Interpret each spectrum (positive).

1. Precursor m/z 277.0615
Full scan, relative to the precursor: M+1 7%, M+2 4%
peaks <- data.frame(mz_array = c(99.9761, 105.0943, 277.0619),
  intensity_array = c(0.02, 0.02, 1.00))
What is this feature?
Composition C8H18KN2O4S+; not identified further. Another ion of the same compound would help confirm this. Eluted at 9.7 min. Energy setting: 50.

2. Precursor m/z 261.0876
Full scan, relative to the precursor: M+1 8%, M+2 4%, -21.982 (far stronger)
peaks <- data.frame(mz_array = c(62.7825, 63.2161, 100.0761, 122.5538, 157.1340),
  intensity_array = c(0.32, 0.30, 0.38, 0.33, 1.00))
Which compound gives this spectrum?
Best structure, with high confidence: 4-(2-Hydroxyethyl)-1-piperazineethanesulfonic acid, O=S(=O)(O)CCN1CCN(CCO)CC1 (C8H18N2O4S, [M+Na]+). This scan alone may not settle the call. (p = 0.91). Eluted at 9.7 min. Energy setting: 50.
Ranked candidates for C8H18N2O4S [M+Na]+: 4-(2-Hydroxyethyl)-1-piperazineethanesulfonic acid, O=S(=O)(O)CCN1CCN(CCO)CC1: 91%; something else: 9%

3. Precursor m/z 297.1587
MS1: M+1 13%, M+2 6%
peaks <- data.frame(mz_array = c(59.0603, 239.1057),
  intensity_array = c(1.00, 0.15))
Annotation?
Best ion formula, uncertain: C18H21N2O2+. This scan alone may not settle the call. (p = 0.72). Eluted at 9.7 min. Energy setting: 50.

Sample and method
Source: Homo sapiens (uninfected)
Acquired on: Thermo Orbitrap Exploris 240
Treatment: vehicle (DMSO)
Time: 8 h
Material: red blood cells
Health: uninfected
Run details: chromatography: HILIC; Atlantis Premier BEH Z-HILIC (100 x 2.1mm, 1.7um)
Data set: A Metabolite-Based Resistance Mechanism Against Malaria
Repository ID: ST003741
